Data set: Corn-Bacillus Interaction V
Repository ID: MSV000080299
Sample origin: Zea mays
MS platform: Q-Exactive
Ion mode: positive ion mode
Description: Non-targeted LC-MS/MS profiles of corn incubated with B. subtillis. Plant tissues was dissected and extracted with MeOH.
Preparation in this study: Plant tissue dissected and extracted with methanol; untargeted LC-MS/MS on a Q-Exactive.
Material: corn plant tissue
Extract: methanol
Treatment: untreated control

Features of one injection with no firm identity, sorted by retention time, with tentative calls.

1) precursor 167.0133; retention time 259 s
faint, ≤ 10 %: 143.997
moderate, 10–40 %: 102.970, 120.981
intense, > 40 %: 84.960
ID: Likely inorganic or metal-containing ion.

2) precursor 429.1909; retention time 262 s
faint, ≤ 10 %: 81.034 [C5H5O+], 134.069, 135.082, 158.965
moderate, 10–40 %: 119.086 [C9H11+], 90.978, 226.955
intense, > 40 %: 133.065 [C9H9O+]
ID: The ion is C24H29O7+. This scan alone may not settle the call.

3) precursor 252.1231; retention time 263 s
faint, ≤ 10 %: 82.946
moderate, 10–40 %: 104.107 [C5H14NO+], 225.096, 197.067, 80.949
intense, > 40 %: 252.123 [precursor], 196.061 [C9H10NO4+], 224.092 [C11H14NO4+]
ID: Likely CCOC(=O)c1cc(C(=O)OCC)c(C)nc1C (C13H17NO4, [M+H]+).
Possible structures for C13H17NO4 [M+H]+ (probability): CCOC(=O)c1cc(C(=O)OCC)c(C)nc1C: 74% | not listed: 26%

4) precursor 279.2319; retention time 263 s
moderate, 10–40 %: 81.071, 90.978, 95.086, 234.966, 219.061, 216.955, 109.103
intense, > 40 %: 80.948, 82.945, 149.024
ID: Best ion formula, uncertain: C18H31O2+. This scan alone may not settle the call. Some main peaks are unassigned, so the spectrum may be mixed.

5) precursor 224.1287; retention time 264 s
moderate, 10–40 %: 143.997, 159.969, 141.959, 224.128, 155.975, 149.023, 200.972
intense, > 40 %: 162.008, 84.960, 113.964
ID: Best ion formula, uncertain: C12H18NO3+. The call may need more than this one scan. Some main peaks are unassigned, so the spectrum may be mixed.

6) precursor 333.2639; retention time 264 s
moderate, 10–40 %: 135.119, 113.097, 280.239, 121.103, 85.102 [C6H13+], 127.113
intense, > 40 %: 279.232 [C18H31O2+], 81.070 [C6H9+], 95.086 [C7H11+], 109.101 [C8H13+]
ID: C18H37O5+; most likely C18H36O5 as [M+H]+. No structure assigned. This scan alone may not settle the call.

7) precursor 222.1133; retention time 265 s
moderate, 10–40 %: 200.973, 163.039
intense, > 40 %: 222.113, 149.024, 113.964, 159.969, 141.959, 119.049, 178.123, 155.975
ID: The ion is C12H16NO3+. This scan alone may not settle the call.

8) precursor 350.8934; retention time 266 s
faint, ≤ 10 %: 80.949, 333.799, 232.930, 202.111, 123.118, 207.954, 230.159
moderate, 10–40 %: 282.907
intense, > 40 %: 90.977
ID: Likely inorganic or metal-containing ion.

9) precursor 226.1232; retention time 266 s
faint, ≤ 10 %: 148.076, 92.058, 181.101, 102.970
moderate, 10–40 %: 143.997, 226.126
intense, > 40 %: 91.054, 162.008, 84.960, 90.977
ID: Best ion formula, uncertain: C15H16NO+. Some main peaks are unassigned, so the spectrum may be mixed.

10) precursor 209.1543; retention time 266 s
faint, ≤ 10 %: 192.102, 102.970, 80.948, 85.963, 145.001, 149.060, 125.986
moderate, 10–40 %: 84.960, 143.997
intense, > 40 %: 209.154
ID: Best ion formula, uncertain: C13H21O2+. The call may need more than this one scan.

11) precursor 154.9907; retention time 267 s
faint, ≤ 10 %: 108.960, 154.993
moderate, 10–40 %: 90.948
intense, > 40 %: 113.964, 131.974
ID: Likely inorganic or metal-containing ion.

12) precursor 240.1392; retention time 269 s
faint, ≤ 10 %: 131.975, 92.058, 185.085, 81.071 [C6H9+]
moderate, 10–40 %: 240.140 [precursor], 181.104, 159.971, 177.982, 120.082 [C8H10N+]
intense, > 40 %: 91.054 [C7H7+]
ID: C16H18NO+; most likely C16H17NO as [M+H]+. No structure assigned. This scan alone may not settle the call.

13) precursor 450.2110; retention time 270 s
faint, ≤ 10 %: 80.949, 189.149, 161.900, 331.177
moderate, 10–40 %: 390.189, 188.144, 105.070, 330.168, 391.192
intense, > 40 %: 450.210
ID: Mass differences fit C2H4O2 to 390.189.

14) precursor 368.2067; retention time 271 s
faint, ≤ 10 %: 189.149, 119.087 [C9H11+], 80.949, 123.118, 353.735, 97.895, 194.126
intense, > 40 %: 124.087, 188.143 [C13H18N+], 105.070 [C8H9+]
ID: Best ion formula, uncertain: C19H30NO6+. This scan alone may not settle the call.

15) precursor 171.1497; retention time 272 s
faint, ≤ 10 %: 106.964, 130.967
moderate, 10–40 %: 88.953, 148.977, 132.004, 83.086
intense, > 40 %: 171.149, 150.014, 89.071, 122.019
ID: Best ion formula, uncertain: C9H19N2O+. The call may need more than this one scan. Some main peaks are unassigned, so the spectrum may be mixed.

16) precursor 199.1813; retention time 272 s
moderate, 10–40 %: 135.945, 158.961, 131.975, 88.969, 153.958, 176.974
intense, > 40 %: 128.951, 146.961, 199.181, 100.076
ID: Best ion formula, uncertain: C11H23N2O+. The call may need more than this one scan. Some main peaks are unassigned, so the spectrum may be mixed.

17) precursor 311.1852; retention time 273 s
faint, ≤ 10 %: 153.055 [C8H9O3+], 266.911, 293.174 [C17H25O4+], 111.044 [C6H7O2+]
moderate, 10–40 %: 255.122 [C13H19O5+], 210.121, 238.116, 248.901
intense, > 40 %: 209.117 [C12H17O3+], 237.112 [C13H17O4+]
ID: Best ion formula, uncertain: C17H27O5+.

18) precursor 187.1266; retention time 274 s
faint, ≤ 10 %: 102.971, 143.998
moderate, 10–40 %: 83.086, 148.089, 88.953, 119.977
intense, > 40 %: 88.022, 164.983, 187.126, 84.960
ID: Best ion formula, uncertain: C9H19N2S+.

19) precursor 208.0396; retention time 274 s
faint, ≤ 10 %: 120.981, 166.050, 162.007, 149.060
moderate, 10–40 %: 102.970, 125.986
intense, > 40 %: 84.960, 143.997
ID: Reads as calcium adduct ion (CaC7H10N3O2+).

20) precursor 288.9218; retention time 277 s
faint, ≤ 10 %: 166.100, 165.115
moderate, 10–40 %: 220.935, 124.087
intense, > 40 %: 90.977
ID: Likely inorganic or metal-containing ion.

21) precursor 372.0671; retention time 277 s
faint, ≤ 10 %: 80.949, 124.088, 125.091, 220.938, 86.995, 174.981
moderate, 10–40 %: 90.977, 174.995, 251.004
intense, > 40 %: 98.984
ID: Likely inorganic or metal-containing ion.

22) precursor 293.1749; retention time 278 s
faint, ≤ 10 %: 219.104, 158.966, 80.948
moderate, 10–40 %: 90.977, 181.052, 238.116, 153.057
intense, > 40 %: 237.112 [C13H17O4+], 209.118 [C12H17O3+], 293.178 [precursor]
ID: Best ion formula, uncertain: C17H25O4+.

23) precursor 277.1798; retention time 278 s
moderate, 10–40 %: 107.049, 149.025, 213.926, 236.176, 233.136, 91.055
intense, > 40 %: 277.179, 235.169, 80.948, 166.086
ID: The ion is C17H25O3+. This scan alone may not settle the call. Some main peaks are unassigned, so the spectrum may be mixed.

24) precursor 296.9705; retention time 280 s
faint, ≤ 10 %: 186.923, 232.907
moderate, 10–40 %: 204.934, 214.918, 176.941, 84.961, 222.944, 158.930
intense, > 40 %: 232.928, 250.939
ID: Likely inorganic or metal-containing ion.

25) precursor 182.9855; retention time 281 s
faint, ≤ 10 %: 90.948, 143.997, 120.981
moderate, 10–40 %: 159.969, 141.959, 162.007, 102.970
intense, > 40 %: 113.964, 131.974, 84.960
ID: Likely inorganic or metal-containing ion.

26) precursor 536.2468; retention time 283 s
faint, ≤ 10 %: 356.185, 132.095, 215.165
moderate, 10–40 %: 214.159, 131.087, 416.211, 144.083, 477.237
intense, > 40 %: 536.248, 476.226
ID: Mass differences fit C2H4O2 to 476.226, C6H12O6 to 356.185.

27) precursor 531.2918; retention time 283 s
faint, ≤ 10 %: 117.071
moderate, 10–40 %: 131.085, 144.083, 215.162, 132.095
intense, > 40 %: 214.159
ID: Unknown.

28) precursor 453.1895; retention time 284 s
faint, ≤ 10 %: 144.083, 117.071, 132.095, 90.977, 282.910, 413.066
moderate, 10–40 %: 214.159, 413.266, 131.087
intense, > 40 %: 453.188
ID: The ion is C24H30NaO7+. Another ion of the same compound would help confirm this.

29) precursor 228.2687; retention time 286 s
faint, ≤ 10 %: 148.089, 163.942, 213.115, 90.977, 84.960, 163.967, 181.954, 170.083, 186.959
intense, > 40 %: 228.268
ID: Best ion formula, uncertain: C15H34N+.

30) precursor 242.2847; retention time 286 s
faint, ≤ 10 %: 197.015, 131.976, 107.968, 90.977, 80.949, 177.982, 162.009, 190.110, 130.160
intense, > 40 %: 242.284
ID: Best ion formula, uncertain: C16H36N+. This scan alone may not settle the call.

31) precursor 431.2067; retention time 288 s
faint, ≤ 10 %: 90.977, 135.081 [C9H11O+], 151.075 [C9H11O2+], 279.121 [C15H19O5+], 129.056, 226.955
moderate, 10–40 %: 119.085 [C9H11+], 134.068
intense, > 40 %: 133.065 [C9H9O+]
ID: Best ion formula, uncertain: C24H31O7+.

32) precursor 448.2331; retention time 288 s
faint, ≤ 10 %: 297.138, 151.077
moderate, 10–40 %: 134.070, 279.127
intense, > 40 %: 133.065 [C9H9O+]
ID: C24H34NO7+; most likely C24H30O7 as [M+NH4]+. No structure assigned. This scan alone may not settle the call.

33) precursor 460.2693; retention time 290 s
faint, ≤ 10 %: 415.211 [C24H31O6+], 107.086 [C8H11+]
moderate, 10–40 %: 135.080 [C9H11O+], 120.089
intense, > 40 %: 119.086 [C9H11+]
ID: Best ion formula, uncertain: C26H38NO6+. This scan alone may not settle the call.

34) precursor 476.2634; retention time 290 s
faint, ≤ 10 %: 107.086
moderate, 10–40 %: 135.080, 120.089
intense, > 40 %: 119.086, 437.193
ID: No annotation.
